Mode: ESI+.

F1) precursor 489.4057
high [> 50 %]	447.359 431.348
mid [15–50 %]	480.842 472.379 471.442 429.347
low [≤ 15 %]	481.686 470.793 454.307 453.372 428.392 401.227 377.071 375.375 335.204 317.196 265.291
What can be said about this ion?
Neutral losses: NH3 to 472.379, C3H6 to 447.359. No formula scored well. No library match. Eluted at 15.9 min.

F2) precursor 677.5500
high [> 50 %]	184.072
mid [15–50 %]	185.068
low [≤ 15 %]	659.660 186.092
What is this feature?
Ion formula probably C37H76N2O6P+. The selected precursor is its M+2 isotope peak. Eluted at 16.0 min.

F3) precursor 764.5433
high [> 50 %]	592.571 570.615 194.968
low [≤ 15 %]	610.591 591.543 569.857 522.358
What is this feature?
Ion formula probably C40H79NO10P+. This scan alone may not settle the call. Eluted at 16.1 min.

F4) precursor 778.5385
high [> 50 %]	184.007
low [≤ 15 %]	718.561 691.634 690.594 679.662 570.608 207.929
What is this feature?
Ion formula probably C44H77NO8P+. This scan alone may not settle the call. Eluted at 16.2 min.

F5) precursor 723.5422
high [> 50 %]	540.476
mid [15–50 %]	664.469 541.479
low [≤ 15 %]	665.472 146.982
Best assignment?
A weak lead: SM 34:2;O2, C39H77N2O6P, [M+Na]+. Eluted at 16.3 min.
Fragment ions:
  664.469: C36H68NNaO6P+ loss of C3H9N
  146.982: C2H5NaO4P+

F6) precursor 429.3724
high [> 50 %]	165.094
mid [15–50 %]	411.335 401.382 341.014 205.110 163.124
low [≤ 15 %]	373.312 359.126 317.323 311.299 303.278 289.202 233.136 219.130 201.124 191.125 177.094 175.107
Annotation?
The ion is C29H49O2+. This scan alone may not settle the call. Much of the strong signal is not assigned to this ion. Eluted at 16.3 min.

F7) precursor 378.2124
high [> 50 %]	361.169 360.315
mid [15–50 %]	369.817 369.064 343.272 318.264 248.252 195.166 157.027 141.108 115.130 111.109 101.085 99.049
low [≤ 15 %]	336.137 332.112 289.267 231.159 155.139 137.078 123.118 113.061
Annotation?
Ion formula probably C17H32NO8+. This scan alone may not settle the call. Much of the strong signal is not assigned to this ion. Eluted at 16.4 min.

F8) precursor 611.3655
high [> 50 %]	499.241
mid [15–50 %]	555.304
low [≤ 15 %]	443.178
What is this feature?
Ion formula probably C40H52O3P+. Class: Benzene and substituted derivatives. Eluted at 16.5 min.
Structure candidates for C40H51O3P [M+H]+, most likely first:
  CC(C)(C)c1ccc(OP(Oc2ccc(-c3ccccc3)cc2)Oc2ccc(C(C)(C)C)cc2C(C)(C)C)c(C(C)(C)C)c1 (in silico), p=10%
  something else, p=90%
Fragment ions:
  555.304: C36H44O3P+ loss of C4H8
  499.241: C32H36O3P+ loss of C8H16
  443.178: C28H28O3P+ loss of C12H24

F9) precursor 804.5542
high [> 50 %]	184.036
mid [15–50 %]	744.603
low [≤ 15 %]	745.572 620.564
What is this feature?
Ion formula probably C46H79NO8P+. This scan alone may not settle the call. Eluted at 17.1 min.
Fragment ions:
  620.564: C39H74NO4+ loss of C7H5O4P
  184.036: C8H8O5+•

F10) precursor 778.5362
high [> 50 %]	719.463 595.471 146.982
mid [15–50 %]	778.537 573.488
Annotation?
Ion formula probably C42H78NNaO8P+. Class: Glycerophospholipids. Eluted at 17.1 min.
Fragment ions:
  778.537: C42H78NNaO8P+ precursor
  719.463: C39H69NaO8P+ loss of C3H9N
  146.982: C2H5NaO4P+

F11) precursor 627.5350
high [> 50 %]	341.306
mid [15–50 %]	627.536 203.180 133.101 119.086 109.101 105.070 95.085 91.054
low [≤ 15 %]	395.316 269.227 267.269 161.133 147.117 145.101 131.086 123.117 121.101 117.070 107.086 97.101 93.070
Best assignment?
Ion formula probably C41H71O4+. Eluted at 17.1 min.
Fragment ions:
  627.536: C41H71O4+ precursor
  395.316: C24H43O4+
  341.306: C21H41O3+
  269.227: C20H29+
  267.269: C18H35O+
  203.180: C15H23+
  161.133: C12H17+
  147.117: C11H15+
  145.101: C11H13+
  133.101: C10H13+
  131.086: C10H11+
  123.117: C9H15+
  121.101: C9H13+
  119.086: C9H11+
  117.070: C9H9+
  109.101: C8H13+
  107.086: C8H11+
  105.070: C8H9+
  97.101: C7H13+
  95.085: C7H11+
  93.070: C7H9+
  91.054: C7H7+

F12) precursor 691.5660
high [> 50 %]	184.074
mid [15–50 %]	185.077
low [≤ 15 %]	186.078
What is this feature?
Reads as inorganic or metal-containing ion. This scan alone may not settle the call. Eluted at 17.1 min.

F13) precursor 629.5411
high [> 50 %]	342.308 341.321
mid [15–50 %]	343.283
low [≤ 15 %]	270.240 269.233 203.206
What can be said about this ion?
Ion formula probably C41H71O4+. The selected precursor is its M+2 isotope peak. Eluted at 17.2 min.

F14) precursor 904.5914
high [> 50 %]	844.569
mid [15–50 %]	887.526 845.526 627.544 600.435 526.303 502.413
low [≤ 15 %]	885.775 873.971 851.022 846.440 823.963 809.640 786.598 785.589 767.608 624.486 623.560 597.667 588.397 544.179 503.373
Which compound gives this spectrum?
Ion formula probably C47H87NO13P+. Class: Glycerophospholipids. Eluted at 17.2 min.
Fragment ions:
  844.569: C45H83NO11P+ loss of C2H4O2
  624.486: C36H66NO7+
  623.560: C39H75O5+
  526.303: C27H44NO9+
  503.373: C31H51O5+
  502.413: C28H56NO6+

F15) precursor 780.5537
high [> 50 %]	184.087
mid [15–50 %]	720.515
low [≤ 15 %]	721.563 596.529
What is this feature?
The ion is C44H79NO8P+. This scan alone may not settle the call. Eluted at 17.2 min.

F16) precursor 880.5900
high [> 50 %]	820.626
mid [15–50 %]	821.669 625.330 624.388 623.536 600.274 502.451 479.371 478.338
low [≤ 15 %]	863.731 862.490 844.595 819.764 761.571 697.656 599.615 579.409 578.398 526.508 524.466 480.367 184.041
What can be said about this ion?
Ion formula probably C45H87NO13P+. This scan alone may not settle the call. Eluted at 17.4 min.

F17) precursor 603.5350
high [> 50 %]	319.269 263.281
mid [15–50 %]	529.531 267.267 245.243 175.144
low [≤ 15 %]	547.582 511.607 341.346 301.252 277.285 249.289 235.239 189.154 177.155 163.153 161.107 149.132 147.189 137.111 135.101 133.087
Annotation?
Ion formula probably C39H71O4+. Eluted at 17.4 min.

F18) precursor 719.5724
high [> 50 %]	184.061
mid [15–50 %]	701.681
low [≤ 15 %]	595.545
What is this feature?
Likely the lipid SM 34:1;O3 (C39H79N2O7P, [M+H]+). This scan alone may not settle the call. Eluted at 17.5 min.
Fragment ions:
  184.061: C8H10NO4+

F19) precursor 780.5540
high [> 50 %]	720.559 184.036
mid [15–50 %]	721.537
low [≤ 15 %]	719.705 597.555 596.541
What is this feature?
Ion formula probably C44H79NO8P+. This scan alone may not settle the call. Eluted at 17.6 min.

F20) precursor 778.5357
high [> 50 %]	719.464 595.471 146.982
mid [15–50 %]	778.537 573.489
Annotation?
Ion formula probably C42H78NNaO8P+. Class: Glycerophospholipids. Eluted at 17.6 min.
Fragment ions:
  778.537: C42H78NNaO8P+ precursor
  719.464: C39H69NaO8P+ loss of C3H9N
  573.489: C37H65O4+
  146.982: C2H5NaO4P+

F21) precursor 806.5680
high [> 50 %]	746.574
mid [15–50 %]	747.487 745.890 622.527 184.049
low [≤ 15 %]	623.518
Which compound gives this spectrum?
Ion formula probably C46H81NO8P+. This scan alone may not settle the call. Eluted at 17.7 min.

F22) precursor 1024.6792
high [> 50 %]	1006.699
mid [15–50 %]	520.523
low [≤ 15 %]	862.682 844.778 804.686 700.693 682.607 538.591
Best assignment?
Ion formula probably C52H98NO18+. This scan alone may not settle the call. Much of the strong signal is not assigned to this ion. Eluted at 17.7 min.

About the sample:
Acquired on: LTQ Velos ETD
This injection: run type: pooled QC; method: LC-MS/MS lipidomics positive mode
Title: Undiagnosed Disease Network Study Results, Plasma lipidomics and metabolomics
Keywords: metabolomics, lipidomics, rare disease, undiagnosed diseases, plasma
